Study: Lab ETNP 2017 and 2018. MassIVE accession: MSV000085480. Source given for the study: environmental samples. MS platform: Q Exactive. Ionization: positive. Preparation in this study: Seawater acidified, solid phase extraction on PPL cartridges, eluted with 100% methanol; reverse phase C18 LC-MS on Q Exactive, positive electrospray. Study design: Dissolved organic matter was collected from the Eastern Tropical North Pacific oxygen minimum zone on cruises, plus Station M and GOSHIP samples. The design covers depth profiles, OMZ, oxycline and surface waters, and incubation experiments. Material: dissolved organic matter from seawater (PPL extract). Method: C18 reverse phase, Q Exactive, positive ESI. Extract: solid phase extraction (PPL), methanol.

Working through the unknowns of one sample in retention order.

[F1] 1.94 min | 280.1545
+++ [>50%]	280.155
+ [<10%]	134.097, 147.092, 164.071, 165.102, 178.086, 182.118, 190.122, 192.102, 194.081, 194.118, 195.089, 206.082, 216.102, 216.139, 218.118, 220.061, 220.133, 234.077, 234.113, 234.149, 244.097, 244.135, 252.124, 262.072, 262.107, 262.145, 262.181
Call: Assigned ions: 234.149 C14H20NO2+, 220.133 C13H18NO2+, 182.118 C10H16NO2+. The ion is C15H22NO4+.

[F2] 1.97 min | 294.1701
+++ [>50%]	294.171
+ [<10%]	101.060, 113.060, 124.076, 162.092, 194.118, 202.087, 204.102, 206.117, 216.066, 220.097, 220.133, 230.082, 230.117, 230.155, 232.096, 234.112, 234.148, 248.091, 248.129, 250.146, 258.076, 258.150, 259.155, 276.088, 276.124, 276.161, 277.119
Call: Peaks explained: 258.150 C16H20NO2+, 234.148 C14H20NO2+, 220.097 C12H14NO3+, 194.118 C11H16NO2+, 113.060 C6H9O2+, 101.060 C5H9O2+. Best ion formula, uncertain: C16H24NO4+.

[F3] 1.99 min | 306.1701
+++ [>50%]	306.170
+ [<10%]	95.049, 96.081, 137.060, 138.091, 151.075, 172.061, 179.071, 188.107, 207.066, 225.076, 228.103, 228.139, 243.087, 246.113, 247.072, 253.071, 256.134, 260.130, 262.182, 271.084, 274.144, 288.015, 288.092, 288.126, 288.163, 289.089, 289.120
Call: Peaks explained: 274.144 C16H20NO3+, 256.134 C16H18NO2+, 179.071 C10H11O3+, 172.061 C7H10NO4+, 96.081 C6H10N+, 95.049 C6H7O+. Likely formula C17H23NO4 ([M+H]+, ion C17H24NO4+).
Ranked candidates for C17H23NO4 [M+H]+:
- COC1CC=C2CCN3CCCC4(O)COC(=O)C=C4C23C1 (0.11)
- COC1CC=C2CCN3CCCC4(CO)OC(=O)C=C4C23C1 (0.03)
- not listed (0.86)

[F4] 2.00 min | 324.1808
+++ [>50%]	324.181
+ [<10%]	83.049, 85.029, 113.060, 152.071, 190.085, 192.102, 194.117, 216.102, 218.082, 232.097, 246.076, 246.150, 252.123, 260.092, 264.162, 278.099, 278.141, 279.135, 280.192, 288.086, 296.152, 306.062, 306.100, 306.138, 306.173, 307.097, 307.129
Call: Best ion formula, uncertain: C17H26NO5+. A better scan would help confirm this.

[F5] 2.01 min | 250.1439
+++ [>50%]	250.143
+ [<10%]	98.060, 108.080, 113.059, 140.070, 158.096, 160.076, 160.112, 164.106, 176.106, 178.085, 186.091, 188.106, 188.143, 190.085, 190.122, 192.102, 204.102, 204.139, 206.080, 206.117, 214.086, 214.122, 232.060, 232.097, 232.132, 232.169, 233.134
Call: The ion is C14H20NO3+.

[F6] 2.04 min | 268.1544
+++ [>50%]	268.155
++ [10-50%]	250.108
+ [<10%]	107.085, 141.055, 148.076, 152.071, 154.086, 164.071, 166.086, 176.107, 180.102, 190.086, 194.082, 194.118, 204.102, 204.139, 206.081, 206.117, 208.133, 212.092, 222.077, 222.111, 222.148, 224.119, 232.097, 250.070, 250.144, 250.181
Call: The ion is C14H22NO4+.

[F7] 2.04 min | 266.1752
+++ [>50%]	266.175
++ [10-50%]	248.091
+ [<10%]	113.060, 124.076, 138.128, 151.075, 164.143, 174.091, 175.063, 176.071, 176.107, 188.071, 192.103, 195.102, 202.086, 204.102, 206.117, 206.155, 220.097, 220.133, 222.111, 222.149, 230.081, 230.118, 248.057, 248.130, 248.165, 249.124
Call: The ion is C15H24NO3+. A better scan would help confirm this.

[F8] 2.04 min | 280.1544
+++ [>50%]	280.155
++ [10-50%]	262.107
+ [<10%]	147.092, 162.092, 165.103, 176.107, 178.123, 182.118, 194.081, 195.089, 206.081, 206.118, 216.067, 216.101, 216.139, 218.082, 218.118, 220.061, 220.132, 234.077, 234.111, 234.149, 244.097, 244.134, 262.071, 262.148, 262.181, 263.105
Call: Fragments: 234.149 C14H20NO2+, 182.118 C10H16NO2+. Best ion formula, uncertain: C15H22NO4+.

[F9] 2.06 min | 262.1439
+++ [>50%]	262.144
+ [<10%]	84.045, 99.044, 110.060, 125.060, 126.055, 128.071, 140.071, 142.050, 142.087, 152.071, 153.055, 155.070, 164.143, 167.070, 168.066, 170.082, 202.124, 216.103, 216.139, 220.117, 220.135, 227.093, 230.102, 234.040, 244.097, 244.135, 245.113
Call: Main product ions: 142.050 C6H8NO3+, 126.055 C6H8NO2+. [M+H]+ of C15H19NO3; best candidate, uncertain: 4-oxo-4-(4-pentylanilino)but-2-enoic acid, CCCCCc1ccc(NC(=O)C=CC(=O)O)cc1.
Ranked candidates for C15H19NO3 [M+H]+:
- 4-oxo-4-(4-pentylanilino)but-2-enoic acid, CCCCCc1ccc(NC(=O)C=CC(=O)O)cc1 (0.64)
- O=C1C=C2C(CCN3C(=O)CC4CCCCC243)CO1 (0.12)
- O=C1C=C2CCN3C(=O)CC4CCCCC43C2CO1 (0.06)
- not listed (0.18)

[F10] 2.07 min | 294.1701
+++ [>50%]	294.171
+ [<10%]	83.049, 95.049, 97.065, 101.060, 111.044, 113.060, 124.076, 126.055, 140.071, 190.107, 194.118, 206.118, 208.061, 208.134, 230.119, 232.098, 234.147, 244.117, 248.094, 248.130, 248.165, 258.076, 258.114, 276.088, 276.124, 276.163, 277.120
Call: Fragments: 232.098 C13H14NO3+, 208.061 C10H10NO4+, 140.071 C7H10NO2+, 126.055 C6H8NO2+, 113.060 C6H9O2+, 101.060 C5H9O2+. Best ion formula, uncertain: C16H24NO4+.

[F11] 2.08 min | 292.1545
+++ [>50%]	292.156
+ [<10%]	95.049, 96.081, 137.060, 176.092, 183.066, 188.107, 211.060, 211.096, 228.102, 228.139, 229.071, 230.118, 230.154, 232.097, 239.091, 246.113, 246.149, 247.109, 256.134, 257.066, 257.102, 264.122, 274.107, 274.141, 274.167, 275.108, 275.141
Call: Assigned ions: 246.149 C15H20NO2+, 246.113 C14H16NO3+, 232.097 C13H14NO3+, 228.102 C14H14NO2+, 176.092 C7H14NO4+, 95.049 C6H7O+. Likely formula C16H21NO4 ([M+H]+, ion C16H22NO4+).

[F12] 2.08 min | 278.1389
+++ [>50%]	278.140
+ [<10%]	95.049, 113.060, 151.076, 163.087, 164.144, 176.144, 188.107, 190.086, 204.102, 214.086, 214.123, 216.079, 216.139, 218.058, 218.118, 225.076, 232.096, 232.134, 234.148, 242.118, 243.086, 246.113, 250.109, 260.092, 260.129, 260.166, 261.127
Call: Peaks explained: 260.129 C15H18NO3+, 234.148 C14H20NO2+, 232.134 C14H18NO2+, 218.118 C13H16NO2+, 216.139 C14H18NO+, 176.144 C12H18N+. Best ion formula, uncertain: C15H20NO4+.

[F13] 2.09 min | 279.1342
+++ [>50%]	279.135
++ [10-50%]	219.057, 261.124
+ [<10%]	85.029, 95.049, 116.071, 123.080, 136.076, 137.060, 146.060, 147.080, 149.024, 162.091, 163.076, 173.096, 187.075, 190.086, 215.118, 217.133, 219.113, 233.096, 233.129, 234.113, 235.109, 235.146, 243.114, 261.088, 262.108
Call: The ion is C14H19N2O4+. A better scan would help confirm this.

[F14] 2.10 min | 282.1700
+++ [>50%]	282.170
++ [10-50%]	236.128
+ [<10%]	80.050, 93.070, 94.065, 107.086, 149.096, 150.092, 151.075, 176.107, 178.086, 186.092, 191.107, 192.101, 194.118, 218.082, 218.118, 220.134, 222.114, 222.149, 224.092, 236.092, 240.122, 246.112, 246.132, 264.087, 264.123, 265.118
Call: Assigned ions: 236.128 C13H18NO3+, 224.092 C11H14NO4+, 178.086 C10H12NO2+. Likely formula C15H23NO4 ([M+H]+, ion C15H24NO4+).

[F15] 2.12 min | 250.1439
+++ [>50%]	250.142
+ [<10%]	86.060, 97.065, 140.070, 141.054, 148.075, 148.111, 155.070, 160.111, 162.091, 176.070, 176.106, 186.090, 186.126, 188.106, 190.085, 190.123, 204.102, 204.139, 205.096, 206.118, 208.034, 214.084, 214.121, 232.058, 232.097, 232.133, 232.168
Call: Mass differences fit H2O to 232.133, CH2O2 to 204.139, C2H6O to 204.102, C2H4O2 to 190.123. Low-mass fragments fit 97.065 C6H9O+, 86.060 C4H8NO+.

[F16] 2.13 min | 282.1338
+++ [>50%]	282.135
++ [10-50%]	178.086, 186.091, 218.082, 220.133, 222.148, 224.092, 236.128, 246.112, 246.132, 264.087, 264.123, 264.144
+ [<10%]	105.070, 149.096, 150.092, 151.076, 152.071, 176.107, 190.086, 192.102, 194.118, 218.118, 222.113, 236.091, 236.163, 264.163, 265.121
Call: Likely formula C14H19NO5 ([M+H]+, ion C14H20NO5+).

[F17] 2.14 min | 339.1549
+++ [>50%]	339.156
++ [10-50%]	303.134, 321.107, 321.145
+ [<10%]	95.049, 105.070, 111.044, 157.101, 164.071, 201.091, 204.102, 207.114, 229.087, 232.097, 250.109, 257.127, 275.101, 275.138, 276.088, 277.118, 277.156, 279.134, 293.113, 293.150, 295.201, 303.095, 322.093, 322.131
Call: Assigned ions: 321.145 C16H21N2O5+, 303.134 C16H19N2O4+. Best ion formula, uncertain: C16H23N2O6+.

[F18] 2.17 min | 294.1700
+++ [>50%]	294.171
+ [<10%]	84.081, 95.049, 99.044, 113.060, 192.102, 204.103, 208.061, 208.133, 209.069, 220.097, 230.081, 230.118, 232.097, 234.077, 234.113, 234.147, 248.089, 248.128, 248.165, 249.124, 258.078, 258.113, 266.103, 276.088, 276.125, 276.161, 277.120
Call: Fragments: 248.128 C14H18NO3+, 208.061 C10H10NO4+. Best ion formula, uncertain: C16H24NO4+.

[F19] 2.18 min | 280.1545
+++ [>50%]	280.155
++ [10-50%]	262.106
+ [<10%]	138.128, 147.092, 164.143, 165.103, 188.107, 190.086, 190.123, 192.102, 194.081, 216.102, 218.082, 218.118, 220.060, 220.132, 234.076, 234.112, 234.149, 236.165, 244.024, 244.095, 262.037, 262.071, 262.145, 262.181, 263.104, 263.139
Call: Assigned ions: 262.145 C15H20NO3+, 234.112 C13H16NO3+, 138.128 C9H16N+. Best ion formula, uncertain: C15H22NO4+.
